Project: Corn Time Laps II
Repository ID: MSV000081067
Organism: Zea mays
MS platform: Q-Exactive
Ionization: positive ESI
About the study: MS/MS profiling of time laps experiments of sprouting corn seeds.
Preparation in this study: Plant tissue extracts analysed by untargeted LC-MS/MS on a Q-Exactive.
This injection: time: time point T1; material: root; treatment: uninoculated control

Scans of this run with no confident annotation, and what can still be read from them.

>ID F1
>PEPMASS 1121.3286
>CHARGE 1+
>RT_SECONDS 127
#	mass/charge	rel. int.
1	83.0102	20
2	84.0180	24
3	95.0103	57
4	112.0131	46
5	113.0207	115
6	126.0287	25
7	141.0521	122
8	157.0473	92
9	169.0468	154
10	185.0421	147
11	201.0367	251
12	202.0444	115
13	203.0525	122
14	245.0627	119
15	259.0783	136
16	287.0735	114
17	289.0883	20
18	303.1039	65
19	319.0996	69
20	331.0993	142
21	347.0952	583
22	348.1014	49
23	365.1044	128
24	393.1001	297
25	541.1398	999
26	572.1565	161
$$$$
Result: Ion C44H62N2NaO30+, likely [2M+Na]+ of C22H31NO15; structure open. Likely class: Benzoxazines. This ion alone may not settle the call. Estimated probability 0.92.
Fragment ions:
347.0952 C12H20NaO10+
287.0735 C10H16NaO8+
203.0525 C6H12NaO6+
201.0367 C6H10NaO6+
185.0421 C6H10NaO5+
169.0468 C6H10NaO4+
157.0473 C5H10NaO4+
141.0521 C5H10NaO3+
113.0207 C3H6NaO3+
95.0103 C3H4NaO2+

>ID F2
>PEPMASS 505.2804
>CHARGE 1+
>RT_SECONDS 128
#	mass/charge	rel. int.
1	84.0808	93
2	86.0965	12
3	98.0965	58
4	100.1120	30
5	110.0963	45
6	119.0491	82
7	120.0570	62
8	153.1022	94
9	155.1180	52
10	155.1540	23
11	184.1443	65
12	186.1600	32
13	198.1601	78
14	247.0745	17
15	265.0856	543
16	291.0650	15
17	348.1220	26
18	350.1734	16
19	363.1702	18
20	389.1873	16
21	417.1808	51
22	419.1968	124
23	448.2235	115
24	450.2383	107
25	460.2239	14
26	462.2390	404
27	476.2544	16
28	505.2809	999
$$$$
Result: Tentative composition C29H37N4O4+. Estimated probability 0.59.
Fragment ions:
505.2809 C29H37N4O4+ (precursor)
462.2390 C27H32N3O4+ (loss of C2H5N)
450.2383 C26H32N3O4+ (loss of C3H5N)
448.2235 C26H30N3O4+ (loss of C3H7N)
419.1968 C25H27N2O4+ (loss of C4H10N2)
417.1808 C25H25N2O4+ (loss of C4H12N2)
348.1220 C21H18NO4+ (loss of C8H19N3)
265.0856 C17H13O3+
198.1601 C10H20N3O+
186.1600 C9H20N3O+
184.1443 C9H18N3O+
155.1540 C9H19N2+
155.1180 C8H15N2O+
153.1022 C8H13N2O+
120.0570 C8H8O+•
119.0491 C8H7O+
110.0963 C7H12N+
100.1120 C6H14N+
98.0965 C6H12N+
84.0808 C5H10N+

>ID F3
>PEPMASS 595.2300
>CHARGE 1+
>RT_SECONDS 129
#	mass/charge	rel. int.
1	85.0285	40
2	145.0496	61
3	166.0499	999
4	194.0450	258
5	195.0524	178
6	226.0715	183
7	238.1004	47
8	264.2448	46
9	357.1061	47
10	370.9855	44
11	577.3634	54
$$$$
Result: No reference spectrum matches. Formula candidates: C26H40N2NaO10S+, score 0.29.

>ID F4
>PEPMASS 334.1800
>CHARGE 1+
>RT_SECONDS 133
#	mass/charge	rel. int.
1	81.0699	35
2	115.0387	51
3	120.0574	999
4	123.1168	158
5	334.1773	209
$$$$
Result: Ion C16H29ClNO4+, likely [M+H]+ of C16H28ClNO4; structure open. Estimated probability 0.77.
Fragment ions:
334.1773 C16H29ClNO4+ (precursor)
123.1168 C9H15+
120.0574 C5H11ClN+
115.0387 C5H7O3+
Chance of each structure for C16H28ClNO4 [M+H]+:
CC1(C)CC(OC(=O)CCCC(=O)O)CC(C)(C)N1CCCl (in silico) (14%)
something else (86%)

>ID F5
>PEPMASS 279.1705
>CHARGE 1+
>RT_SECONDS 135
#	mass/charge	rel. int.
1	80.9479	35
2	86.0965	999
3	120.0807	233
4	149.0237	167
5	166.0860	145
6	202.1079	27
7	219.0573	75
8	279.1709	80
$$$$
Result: [M+H]+ of C15H22N2O3; a weak lead is H-Leu-Phe-OH, CC(C)CC(N)C(=O)NC(Cc1ccccc1)C(=O)O or something close to it. Likely class: Carboxylic acids and derivatives. Estimated probability 0.51.
Fragment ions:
279.1709 C15H23N2O3+ (precursor)
166.0860 C9H12NO2+ (loss of C6H11NO)
149.0237 C8H5O3+ (loss of C7H18N2)
120.0807 C8H10N+ (loss of C7H13NO3)
86.0965 C5H12N+ (loss of C10H11NO3)
Chance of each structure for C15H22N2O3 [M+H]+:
H-Leu-Phe-OH, CC(C)CC(N)C(=O)NC(Cc1ccccc1)C(=O)O (51%)
H-Ile-Phe, CCC(C)C(N)C(=O)NC(Cc1ccccc1)C(=O)O (6%)
something else (43%)

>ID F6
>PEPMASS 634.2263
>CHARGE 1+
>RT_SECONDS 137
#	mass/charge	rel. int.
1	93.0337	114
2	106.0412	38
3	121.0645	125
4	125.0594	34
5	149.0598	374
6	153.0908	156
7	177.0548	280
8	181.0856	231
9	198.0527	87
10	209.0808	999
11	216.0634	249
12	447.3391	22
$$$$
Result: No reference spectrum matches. Formula candidates: C27H41NO14P+, score 0.40; C32H37NNaO11+, score 0.29. Small ions: 93.0337 C6H5O+.

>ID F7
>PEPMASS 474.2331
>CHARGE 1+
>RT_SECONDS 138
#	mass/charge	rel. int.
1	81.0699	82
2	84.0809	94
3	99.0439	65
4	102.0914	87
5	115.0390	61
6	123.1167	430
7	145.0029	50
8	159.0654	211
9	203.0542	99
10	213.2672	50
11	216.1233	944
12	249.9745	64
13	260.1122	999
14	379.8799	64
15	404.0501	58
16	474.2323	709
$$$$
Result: Tentative composition C22H36NO10+. Estimated probability 0.70.
Fragment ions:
474.2323 C22H36NO10+ (precursor)
260.1122 C11H18NO6+
216.1233 C10H18NO4+
203.0542 C8H11O6+
159.0654 C7H11O4+
123.1167 C9H15+
115.0390 C5H7O3+
102.0914 C5H12NO+
99.0439 C5H7O2+
84.0809 C5H10N+
81.0699 C6H9+

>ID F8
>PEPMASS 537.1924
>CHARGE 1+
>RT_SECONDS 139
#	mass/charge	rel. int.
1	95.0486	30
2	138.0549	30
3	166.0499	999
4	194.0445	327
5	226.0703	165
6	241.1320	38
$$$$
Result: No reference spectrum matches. Formula candidates: C21H33N2O14+, score 0.77. The first would be C21H32N2O14 as [M+H]+. If C21H33N2O14+: fragment formulas: 226.0703 C10H12NO5+, 194.0445 C9H8NO4+, 166.0499 C8H8NO3+.

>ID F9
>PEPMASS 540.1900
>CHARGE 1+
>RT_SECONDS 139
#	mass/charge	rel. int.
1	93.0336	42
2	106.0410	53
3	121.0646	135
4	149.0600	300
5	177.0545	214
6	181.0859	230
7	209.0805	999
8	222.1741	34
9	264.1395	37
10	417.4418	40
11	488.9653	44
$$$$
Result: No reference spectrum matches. Formula candidates: C21H34NO15+, score 0.21. Small ions: 121.0646 C8H9O+.

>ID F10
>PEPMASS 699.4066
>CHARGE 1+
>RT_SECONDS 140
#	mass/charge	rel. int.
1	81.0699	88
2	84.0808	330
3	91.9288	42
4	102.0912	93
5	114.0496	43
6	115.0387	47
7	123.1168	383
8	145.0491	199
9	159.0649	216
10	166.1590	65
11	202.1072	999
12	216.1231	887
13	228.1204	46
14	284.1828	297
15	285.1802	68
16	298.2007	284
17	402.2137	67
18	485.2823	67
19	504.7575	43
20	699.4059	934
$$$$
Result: Tentative composition C36H55N6O8+. This ion alone may not settle the call. Estimated probability 0.61.
Fragment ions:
699.4059 C36H55N6O8+ (precursor)
298.2007 C16H28NO4+
285.1802 C14H25N2O4+
284.1828 C10H26N3O6+
216.1231 C10H18NO4+
202.1072 C9H16NO4+
166.1590 C11H20N+
159.0649 C7H11O4+
145.0491 C6H9O4+
123.1168 C9H15+
115.0387 C5H7O3+
102.0912 C5H12NO+
84.0808 C5H10N+
81.0699 C6H9+

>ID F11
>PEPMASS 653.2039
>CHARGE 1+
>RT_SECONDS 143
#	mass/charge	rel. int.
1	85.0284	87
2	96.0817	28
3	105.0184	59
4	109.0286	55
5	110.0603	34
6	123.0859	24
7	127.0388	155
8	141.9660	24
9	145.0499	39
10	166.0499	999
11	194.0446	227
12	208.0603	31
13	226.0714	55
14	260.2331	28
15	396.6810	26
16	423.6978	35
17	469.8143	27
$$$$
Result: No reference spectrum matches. No formula scored well. Small ions: 127.0388 C6H7O3+, 109.0286 C6H5O2+, 105.0184 C3H5O4+, 85.0284 C4H5O2+.

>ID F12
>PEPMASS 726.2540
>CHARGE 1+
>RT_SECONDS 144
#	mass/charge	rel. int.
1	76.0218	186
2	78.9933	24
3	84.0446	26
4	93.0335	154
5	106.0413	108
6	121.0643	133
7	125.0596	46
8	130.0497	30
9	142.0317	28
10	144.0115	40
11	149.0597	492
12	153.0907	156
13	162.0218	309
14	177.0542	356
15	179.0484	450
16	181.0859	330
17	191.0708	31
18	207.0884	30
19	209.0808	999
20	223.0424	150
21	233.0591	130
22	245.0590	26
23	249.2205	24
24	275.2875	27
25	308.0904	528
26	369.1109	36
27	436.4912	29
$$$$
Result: Tentative composition C32H44N3O14S+. Likely class: Carboxylic acids and derivatives. Estimated probability 0.84.
Fragment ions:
223.0424 C11H11O3S+
209.0808 C11H13O4+
181.0859 C10H13O3+
177.0542 C10H9O3+
162.0218 C5H8NO3S+
153.0907 C9H13O2+
149.0597 C9H9O2+
125.0596 C7H9O2+
121.0643 C8H9O+
106.0413 C7H6O+•
93.0335 C6H5O+
76.0218 C2H6NS+
Chance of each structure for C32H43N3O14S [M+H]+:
COc1cc(C(SCC(NC(=O)CCC(N)C(=O)O)C(=O)NCC(=O)O)C(CO)Oc2c(OC)cc(C=CCO)cc2OC)cc(OC)c1O (in silico) (12%)
something else (88%)

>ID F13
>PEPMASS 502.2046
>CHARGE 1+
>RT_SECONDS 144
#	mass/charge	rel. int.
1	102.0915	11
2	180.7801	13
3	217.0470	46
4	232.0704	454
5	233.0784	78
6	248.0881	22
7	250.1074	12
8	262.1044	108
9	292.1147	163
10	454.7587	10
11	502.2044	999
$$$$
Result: Ion C24H33NNaO9+, likely [M+Na]+ of C24H33NO9; structure open. Estimated probability 0.79.
Fragment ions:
502.2044 C24H33NNaO9+ (precursor)
292.1147 C13H19NNaO5+
262.1044 C12H17NNaO4+
248.0881 C11H15NNaO4+
233.0784 C11H14NaO4+
232.0704 C11H13NaO4+•
217.0470 C10H10NaO4+
Chance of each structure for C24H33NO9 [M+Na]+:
COc1cc(C(NCCO)C(CO)Oc2c(OC)cc(C=CCO)cc2OC)cc(OC)c1O (in silico) (20%)
something else (80%)

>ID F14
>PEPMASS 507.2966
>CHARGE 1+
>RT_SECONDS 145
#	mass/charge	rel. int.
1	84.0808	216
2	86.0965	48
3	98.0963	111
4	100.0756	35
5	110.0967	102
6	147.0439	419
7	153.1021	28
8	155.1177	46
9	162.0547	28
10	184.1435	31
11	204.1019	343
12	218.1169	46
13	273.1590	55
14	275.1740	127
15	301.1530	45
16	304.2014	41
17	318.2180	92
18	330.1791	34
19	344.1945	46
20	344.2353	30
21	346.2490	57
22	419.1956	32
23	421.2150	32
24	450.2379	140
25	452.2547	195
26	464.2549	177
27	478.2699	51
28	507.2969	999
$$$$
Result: Ion C29H39N4O4+, likely [M+H]+ of C29H38N4O4; structure open. Estimated probability 0.86.
Fragment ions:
507.2969 C29H39N4O4+ (precursor)
478.2699 C28H36N3O4+ (loss of CH3N)
464.2549 C27H34N3O4+ (loss of C2H5N)
452.2547 C26H34N3O4+ (loss of C3H5N)
450.2379 C26H32N3O4+ (loss of C3H7N)
419.1956 C25H27N2O4+ (loss of C4H12N2)
346.2490 C20H32N3O2+ (loss of C9H7NO2)
318.2180 C18H28N3O2+ (loss of C11H11NO2)
304.2014 C17H26N3O2+
273.1590 C16H21N2O2+
218.1169 C13H16NO2+
204.1019 C12H14NO2+
184.1435 C9H18N3O+
162.0547 C9H8NO2+
155.1177 C8H15N2O+
153.1021 C8H13N2O+
147.0439 C9H7O2+
110.0967 C7H12N+
100.0756 C5H10NO+
98.0963 C6H12N+
86.0965 C5H12N+
84.0808 C5H10N+

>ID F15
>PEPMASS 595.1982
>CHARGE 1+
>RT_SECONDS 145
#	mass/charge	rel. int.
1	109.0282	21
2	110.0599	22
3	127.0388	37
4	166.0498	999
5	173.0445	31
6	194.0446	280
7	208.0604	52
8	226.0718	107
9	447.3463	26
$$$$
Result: Tentative composition C23H35N2O16+. Estimated probability 0.55.
Fragment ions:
226.0718 C10H12NO5+
208.0604 C10H10NO4+
194.0446 C9H8NO4+
166.0498 C8H8NO3+
